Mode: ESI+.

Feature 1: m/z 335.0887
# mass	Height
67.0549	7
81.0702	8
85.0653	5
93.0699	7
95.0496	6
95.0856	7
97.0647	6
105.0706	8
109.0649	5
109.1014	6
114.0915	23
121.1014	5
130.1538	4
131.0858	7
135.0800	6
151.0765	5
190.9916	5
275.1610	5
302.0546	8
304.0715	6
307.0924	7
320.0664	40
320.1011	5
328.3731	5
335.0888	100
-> Fragments with one fitting formula: 151.0765 C9H11O2+, 131.0858 C10H11+, 121.1014 C9H13+, 109.1014 C8H13+, 105.0706 C8H9+, 95.0856 C7H11+, 95.0496 C6H7O+, 93.0699 C7H9+, 85.0653 C5H9O+, 81.0702 C6H9+, 67.0549 C5H7+. Elutes at 3.5 min.

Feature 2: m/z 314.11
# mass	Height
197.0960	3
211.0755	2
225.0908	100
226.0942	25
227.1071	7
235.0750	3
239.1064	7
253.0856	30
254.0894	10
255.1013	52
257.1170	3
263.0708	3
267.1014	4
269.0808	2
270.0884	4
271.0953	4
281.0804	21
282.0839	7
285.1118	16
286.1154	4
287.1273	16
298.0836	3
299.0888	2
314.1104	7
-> The ion is C18H17O5+. What was isolated is the M+1 isotope of that ion. (p = 0.98). Elutes at 3.5 min.

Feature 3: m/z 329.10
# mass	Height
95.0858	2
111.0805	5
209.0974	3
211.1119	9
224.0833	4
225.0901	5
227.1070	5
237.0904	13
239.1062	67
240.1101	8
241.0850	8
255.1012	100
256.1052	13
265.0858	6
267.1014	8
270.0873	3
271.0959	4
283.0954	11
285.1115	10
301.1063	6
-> Unassigned. Elutes at 3.5 min.

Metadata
Organism: Euphorbiaceae
MS platform: Q-Exactive Plus
Preparation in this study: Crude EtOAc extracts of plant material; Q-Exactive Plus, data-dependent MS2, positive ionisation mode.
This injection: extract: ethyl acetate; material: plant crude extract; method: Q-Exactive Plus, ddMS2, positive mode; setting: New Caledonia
Study: New Caledonian Euphorbiaceae part1
Tags: euphorbiaceae, new-caledonia
Accession: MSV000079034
